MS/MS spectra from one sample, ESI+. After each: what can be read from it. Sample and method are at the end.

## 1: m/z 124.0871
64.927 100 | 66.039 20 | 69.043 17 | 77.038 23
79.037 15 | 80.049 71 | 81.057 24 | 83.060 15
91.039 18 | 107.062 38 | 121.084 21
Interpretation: Likely formula C6H9N3 ([M+H]+, ion C6H10N3+). RT 19.1 min.

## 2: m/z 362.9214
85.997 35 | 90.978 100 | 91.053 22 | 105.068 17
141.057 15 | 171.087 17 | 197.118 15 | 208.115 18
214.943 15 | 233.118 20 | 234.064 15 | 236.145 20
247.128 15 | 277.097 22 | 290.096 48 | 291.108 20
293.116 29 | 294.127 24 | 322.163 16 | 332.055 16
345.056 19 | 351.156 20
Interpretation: Likely inorganic or metal-containing ion. This scan alone may not settle the call. RT 18.5 min.

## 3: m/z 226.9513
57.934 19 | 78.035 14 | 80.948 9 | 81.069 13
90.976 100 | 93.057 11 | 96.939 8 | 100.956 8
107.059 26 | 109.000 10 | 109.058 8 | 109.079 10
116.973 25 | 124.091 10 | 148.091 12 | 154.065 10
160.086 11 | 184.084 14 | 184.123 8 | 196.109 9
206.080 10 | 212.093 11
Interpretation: Likely inorganic or metal-containing ion. This scan alone may not settle the call. RT 18.3 min.

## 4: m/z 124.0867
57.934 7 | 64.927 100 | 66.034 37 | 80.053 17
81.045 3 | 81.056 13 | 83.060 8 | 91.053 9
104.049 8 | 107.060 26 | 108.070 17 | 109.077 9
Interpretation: Likely formula C6H9N3 ([M+H]+, ion C6H10N3+). Much of the strong signal is not assigned to this ion. RT 18.0 min.

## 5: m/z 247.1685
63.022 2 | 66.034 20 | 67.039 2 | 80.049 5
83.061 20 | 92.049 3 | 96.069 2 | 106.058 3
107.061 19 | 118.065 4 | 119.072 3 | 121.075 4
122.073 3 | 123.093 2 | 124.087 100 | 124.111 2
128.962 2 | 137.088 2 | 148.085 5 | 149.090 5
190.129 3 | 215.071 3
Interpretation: Tentative composition C12H19N6+. RT 19.3 min.
Fragment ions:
- 66.034: C4H4N+
- 80.049: C5H6N+
- 83.061: C4H7N2+
- 107.061: C6H7N2+
- 118.065: C8H8N+
- 124.087: C6H10N3+

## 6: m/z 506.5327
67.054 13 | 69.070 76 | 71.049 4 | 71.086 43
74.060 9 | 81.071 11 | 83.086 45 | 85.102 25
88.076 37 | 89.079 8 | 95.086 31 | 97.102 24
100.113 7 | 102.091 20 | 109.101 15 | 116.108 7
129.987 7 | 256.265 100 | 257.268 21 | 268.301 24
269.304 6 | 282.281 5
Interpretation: Composition C34H68NO+; not identified further. RT 18.2 min.
Fragment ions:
- 67.054: C5H7+
- 69.070: C5H9+
- 71.086: C5H11+
- 74.060: C3H8NO+
- 83.086: C6H11+
- 85.102: C6H13+
- 88.076: C4H10NO+
- 95.086: C7H11+
- 97.102: C7H13+
- 100.113: C6H14N+
- 102.091: C5H12NO+
- 109.101: C8H13+
- 268.301: C18H38N+

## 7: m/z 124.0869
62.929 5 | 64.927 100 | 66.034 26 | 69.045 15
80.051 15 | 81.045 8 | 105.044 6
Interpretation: Likely formula C6H9N3 ([M+H]+, ion C6H10N3+). Much of the strong signal is not assigned to this ion. RT 19.3 min.

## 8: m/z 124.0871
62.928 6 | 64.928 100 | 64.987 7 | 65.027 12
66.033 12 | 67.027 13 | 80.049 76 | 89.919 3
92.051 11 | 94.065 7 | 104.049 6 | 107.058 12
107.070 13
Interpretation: Tentative composition C6H10N3+. This scan alone may not settle the call. Much of the strong signal is not assigned to this ion. RT 19.1 min.

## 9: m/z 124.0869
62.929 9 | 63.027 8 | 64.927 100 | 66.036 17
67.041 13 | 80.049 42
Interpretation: Tentative composition C6H10N3+. This scan alone may not settle the call. Much of the strong signal is not assigned to this ion. RT 19.1 min.

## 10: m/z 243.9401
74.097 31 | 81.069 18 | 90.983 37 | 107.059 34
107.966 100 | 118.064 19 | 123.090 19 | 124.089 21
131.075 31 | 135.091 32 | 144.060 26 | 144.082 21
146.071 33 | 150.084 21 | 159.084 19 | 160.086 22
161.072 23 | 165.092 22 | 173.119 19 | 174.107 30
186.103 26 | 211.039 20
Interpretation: Likely inorganic or metal-containing ion. This scan alone may not settle the call. RT 19.0 min.

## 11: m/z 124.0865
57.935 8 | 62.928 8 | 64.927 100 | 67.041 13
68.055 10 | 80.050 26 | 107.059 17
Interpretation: Likely formula C6H9N3 ([M+H]+, ion C6H10N3+). Much of the strong signal is not assigned to this ion. RT 18.6 min.

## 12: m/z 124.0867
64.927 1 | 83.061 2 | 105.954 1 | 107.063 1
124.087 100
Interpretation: Tentative composition C6H10N3+. RT 18.0 min.

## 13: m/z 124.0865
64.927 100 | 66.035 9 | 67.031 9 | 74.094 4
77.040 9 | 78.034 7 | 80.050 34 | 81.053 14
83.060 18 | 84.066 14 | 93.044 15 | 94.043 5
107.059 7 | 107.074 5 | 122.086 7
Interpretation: Likely formula C6H9N3 ([M+H]+, ion C6H10N3+). Much of the strong signal is not assigned to this ion. RT 18.6 min.

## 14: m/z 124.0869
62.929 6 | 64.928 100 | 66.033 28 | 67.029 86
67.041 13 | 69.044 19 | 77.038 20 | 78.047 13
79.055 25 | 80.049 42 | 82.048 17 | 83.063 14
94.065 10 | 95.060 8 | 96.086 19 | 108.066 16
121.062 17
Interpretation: Likely formula C6H9N3 ([M+H]+, ion C6H10N3+). RT 19.3 min.

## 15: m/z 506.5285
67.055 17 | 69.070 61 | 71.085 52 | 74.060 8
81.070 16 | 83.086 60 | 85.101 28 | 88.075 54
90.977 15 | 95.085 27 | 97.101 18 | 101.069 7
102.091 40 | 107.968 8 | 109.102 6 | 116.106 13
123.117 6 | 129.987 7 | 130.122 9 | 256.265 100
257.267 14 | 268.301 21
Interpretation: Likely formula C34H67NO ([M+H]+, ion C34H68NO+). RT 19.2 min.
Candidates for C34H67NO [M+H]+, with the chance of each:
- N-[(Z)-octadec-9-enyl]hexadecanamide, CCCCCCCCC=CCCCCCCCCNC(=O)CCCCCCCCCCCCCCC 29%
- other 71%
Fragment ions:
- 67.055: C5H7+
- 69.070: C5H9+
- 71.085: C5H11+
- 74.060: C3H8NO+
- 81.070: C6H9+
- 83.086: C6H11+
- 85.101: C6H13+
- 88.075: C4H10NO+
- 95.085: C7H11+
- 97.101: C7H13+
- 102.091: C5H12NO+
- 109.102: C8H13+
- 123.117: C9H15+
- 256.265: C16H34NO+
- 268.301: C18H38N+

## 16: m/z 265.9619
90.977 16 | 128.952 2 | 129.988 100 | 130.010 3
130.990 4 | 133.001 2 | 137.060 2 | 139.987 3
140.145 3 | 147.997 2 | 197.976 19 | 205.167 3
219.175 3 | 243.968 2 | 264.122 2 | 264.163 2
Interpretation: Likely inorganic or metal-containing ion. RT 18.1 min.

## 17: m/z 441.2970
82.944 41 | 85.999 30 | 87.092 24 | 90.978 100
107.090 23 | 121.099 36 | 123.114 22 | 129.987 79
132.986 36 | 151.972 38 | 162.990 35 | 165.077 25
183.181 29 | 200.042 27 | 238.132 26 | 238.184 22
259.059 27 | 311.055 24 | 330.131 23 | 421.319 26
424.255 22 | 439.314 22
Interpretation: Tentative composition C26H42NaO4+. Much of the strong signal is not assigned to this ion. RT 18.4 min.

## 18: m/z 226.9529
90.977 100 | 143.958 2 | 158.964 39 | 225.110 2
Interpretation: Likely inorganic or metal-containing ion. RT 18.1 min.

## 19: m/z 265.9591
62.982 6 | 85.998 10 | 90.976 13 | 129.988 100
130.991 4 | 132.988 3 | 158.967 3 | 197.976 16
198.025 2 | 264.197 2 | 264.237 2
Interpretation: Likely inorganic or metal-containing ion. RT 18.9 min.

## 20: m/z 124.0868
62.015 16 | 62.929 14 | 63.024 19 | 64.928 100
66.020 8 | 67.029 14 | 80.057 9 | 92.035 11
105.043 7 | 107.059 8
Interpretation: Tentative composition C6H10N3+. Much of the strong signal is not assigned to this ion. RT 19.1 min.

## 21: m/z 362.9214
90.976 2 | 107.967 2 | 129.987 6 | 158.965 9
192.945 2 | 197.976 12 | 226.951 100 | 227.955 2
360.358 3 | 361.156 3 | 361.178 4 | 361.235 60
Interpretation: Likely inorganic or metal-containing ion. RT 18.5 min.

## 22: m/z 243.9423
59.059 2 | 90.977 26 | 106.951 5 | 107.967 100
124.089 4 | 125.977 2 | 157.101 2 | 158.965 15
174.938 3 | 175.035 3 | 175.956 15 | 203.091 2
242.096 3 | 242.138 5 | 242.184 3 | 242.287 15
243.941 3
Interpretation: Likely inorganic or metal-containing ion. RT 19.0 min.

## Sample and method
Acquired on: impact
Run type: blank
Method: RP UPLC C18, Bruker impact II qTOF
Data set: qTOF data for P. camemberti grown with E. coli or P. psychrophila
Repository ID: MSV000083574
